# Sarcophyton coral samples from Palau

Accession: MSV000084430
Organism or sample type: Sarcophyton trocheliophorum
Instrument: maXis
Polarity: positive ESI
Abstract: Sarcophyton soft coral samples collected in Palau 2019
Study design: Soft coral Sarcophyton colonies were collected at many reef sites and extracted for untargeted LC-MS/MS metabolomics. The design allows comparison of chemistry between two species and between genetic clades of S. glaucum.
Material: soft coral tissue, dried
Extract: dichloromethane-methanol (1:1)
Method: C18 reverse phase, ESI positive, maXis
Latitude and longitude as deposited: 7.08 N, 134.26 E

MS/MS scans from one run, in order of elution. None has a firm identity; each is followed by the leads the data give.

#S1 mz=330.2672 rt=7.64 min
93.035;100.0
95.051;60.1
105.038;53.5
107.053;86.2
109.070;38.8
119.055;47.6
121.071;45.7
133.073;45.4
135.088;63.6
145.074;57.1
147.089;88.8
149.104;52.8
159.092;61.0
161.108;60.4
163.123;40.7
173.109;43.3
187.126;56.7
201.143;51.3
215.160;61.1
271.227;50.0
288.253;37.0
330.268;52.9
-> No confident match or formula.

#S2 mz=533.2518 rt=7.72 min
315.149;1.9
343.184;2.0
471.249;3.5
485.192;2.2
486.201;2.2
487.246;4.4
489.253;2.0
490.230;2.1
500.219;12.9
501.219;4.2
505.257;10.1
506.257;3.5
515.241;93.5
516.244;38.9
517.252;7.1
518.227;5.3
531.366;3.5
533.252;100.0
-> Losses from the precursor: H2O to 515.241, CO to 505.257.

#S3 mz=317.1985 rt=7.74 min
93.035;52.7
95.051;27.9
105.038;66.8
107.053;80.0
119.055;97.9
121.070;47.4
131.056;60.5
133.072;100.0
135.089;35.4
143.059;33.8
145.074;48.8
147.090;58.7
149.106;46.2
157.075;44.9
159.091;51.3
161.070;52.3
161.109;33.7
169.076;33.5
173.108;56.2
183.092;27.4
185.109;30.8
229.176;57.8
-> Low-mass fragments fit 169.076 C11H9N2+.

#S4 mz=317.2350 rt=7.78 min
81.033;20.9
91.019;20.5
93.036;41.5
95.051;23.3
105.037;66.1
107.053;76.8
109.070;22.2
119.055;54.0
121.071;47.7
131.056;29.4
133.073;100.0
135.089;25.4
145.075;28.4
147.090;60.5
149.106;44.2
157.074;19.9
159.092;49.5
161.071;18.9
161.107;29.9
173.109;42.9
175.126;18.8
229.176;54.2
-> Low-mass fragments fit 81.033 C5H5O+.

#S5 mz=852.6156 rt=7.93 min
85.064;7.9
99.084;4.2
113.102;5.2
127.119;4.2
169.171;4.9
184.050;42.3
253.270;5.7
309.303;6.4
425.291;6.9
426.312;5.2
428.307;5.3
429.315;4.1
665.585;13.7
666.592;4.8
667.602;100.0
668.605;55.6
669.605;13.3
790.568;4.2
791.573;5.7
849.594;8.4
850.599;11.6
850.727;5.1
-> Ion formula probably C48H87NO9P+. Estimated probability 0.52.
Annotated peaks: 667.602 = C45H79O3+ | 666.592 = C41H81NO3P+ | 429.315 = C31H41O+ | 426.312 = C24H45NO3P+ | 425.291 = C24H41O6+ | 85.064 = C5H9O+

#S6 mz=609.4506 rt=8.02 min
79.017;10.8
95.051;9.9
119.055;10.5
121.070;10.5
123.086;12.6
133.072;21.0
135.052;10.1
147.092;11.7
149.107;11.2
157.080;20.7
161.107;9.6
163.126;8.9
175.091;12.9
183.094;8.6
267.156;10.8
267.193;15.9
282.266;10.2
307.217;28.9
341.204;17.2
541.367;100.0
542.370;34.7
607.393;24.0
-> Low-mass fragments fit 161.107 C10H13N2+, 149.107 C9H13N2+, 79.017 C5H3O+.

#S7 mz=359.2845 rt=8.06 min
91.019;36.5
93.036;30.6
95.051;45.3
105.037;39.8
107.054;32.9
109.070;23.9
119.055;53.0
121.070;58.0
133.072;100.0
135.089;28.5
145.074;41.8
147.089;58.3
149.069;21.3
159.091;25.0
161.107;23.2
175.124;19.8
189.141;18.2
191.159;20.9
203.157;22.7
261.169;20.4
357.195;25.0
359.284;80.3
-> Not annotated.

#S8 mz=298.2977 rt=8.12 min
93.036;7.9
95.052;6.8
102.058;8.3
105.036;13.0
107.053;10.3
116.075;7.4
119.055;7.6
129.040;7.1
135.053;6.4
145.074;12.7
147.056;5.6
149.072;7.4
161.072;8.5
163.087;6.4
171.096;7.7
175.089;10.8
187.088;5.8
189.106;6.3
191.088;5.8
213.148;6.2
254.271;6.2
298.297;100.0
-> No confident match or formula.

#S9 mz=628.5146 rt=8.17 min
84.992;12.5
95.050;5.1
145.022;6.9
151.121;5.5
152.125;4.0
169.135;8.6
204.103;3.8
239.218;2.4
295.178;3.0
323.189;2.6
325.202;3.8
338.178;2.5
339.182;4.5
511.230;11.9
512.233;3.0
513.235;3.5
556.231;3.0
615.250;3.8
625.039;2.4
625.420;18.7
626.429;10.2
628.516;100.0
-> No confident match or formula.

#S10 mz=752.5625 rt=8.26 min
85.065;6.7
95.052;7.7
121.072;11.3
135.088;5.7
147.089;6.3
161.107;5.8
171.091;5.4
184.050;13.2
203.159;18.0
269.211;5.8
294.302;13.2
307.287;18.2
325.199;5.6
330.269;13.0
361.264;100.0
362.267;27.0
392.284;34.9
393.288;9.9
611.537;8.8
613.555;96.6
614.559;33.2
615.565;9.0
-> Ion formula probably C43H79NO7P+. This scan alone may not settle the call.

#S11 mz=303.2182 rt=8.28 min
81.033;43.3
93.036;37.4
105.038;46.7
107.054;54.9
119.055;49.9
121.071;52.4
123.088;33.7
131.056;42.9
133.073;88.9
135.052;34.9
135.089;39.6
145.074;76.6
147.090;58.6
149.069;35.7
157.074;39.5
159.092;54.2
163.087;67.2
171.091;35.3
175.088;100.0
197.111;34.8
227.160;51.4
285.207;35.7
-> Losses from the precursor: H2O to 285.207. Low-mass fragments fit 171.091 C11H11N2+, 81.033 C5H5O+.

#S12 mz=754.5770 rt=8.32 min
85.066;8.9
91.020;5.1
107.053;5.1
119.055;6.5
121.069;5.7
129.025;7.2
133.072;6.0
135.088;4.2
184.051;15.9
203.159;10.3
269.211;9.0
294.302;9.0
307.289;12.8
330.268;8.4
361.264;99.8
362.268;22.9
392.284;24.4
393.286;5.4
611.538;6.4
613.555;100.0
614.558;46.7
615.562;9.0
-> Ion formula probably C43H81NO7P+. Estimated probability 0.52.
Annotated peaks: 613.555 = C41H73O3+ | 611.538 = C41H71O3+ | 269.211 = C16H29O3+

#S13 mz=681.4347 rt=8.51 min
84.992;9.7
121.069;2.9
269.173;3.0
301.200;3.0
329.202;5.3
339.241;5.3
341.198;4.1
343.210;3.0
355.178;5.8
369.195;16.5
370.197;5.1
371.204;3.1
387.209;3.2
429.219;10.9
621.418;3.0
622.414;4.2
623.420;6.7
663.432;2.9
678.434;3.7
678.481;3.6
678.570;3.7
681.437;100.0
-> Unknown.

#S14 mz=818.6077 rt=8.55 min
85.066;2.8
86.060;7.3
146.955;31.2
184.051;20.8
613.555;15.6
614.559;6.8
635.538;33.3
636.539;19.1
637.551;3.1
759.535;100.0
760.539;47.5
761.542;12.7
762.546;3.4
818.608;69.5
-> Losses from the precursor: C3H9N to 759.535. Low-mass fragments fit 86.060 C4H8NO+.

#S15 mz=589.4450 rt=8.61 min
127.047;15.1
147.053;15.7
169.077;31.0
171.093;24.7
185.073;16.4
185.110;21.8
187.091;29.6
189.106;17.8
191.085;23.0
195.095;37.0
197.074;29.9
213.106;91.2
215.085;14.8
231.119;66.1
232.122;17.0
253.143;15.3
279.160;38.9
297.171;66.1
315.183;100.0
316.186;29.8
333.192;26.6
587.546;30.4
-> Unassigned.

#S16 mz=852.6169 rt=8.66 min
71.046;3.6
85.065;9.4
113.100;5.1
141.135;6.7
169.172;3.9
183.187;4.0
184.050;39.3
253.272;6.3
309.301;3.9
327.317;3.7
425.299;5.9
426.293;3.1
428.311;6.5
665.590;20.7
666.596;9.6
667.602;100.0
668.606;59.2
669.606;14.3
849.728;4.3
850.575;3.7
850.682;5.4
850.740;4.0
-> Ion formula probably C48H87NO9P+. Estimated probability 0.52.
Annotated peaks: 667.602 = C45H79O3+ | 666.596 = C41H81NO3P+ | 85.065 = C5H9O+

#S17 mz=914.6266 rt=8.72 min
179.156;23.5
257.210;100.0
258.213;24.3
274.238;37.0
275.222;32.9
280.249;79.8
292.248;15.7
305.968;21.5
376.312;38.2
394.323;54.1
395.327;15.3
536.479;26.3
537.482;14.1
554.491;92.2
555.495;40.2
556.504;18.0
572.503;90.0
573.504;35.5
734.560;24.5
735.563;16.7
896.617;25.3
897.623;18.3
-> Losses from the precursor: H2O to 896.617, C6H12O6 to 734.560.

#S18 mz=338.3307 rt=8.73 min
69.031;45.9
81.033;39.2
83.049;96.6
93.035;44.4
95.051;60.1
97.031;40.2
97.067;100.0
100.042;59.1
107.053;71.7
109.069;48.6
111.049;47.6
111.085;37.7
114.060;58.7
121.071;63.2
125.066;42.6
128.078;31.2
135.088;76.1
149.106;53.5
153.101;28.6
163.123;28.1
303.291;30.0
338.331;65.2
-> Low-mass fragments fit 83.049 C5H7O+, 81.033 C5H5O+.

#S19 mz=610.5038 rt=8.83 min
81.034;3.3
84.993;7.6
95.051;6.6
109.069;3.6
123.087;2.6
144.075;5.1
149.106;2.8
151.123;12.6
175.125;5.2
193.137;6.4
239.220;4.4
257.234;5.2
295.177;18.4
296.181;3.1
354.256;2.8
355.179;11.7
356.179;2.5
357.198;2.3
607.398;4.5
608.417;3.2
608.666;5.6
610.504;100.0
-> Low-mass fragments fit 151.123 C9H15N2+, 81.034 C5H5O+.

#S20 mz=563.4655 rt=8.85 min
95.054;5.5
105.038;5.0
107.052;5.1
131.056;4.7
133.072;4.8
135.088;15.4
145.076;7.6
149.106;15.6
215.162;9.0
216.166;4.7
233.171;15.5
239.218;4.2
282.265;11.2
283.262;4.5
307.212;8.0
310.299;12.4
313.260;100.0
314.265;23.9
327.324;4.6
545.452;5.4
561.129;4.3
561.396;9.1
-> Low-mass fragments fit 145.076 C9H9N2+. Formula candidates: C30H63N2O7+ 0.32.

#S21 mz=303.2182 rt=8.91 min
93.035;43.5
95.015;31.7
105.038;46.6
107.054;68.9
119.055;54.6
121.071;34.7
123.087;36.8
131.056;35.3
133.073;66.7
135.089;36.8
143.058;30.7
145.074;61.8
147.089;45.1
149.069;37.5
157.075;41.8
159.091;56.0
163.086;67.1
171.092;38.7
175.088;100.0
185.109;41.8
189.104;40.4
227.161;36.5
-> Low-mass fragments fit 171.092 C11H11N2+.

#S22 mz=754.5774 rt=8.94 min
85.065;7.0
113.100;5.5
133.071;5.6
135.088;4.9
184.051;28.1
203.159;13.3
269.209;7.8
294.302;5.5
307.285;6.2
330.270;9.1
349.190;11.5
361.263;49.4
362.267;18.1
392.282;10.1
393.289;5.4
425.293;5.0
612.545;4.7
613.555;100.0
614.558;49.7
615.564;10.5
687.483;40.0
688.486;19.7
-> Losses from the precursor: C2H8NO4P to 613.555. Low-mass fragments fit 85.065 C5H9O+.
